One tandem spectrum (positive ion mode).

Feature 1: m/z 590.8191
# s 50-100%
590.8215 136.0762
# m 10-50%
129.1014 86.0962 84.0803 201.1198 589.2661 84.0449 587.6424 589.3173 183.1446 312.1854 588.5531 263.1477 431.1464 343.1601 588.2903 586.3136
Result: Small ions: 136.0762 C8H10NO+, 86.0962 C5H12N+, 84.0803 C5H10N+, 84.0449 C4H6NO+. No formula scored well. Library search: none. Observed at 3.4 min.

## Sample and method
Source: Mus musculus
Instrument: maXis
Preparation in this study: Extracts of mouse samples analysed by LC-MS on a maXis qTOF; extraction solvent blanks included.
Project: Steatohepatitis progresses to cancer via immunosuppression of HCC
Tags: HCC, NAFLD, NASH
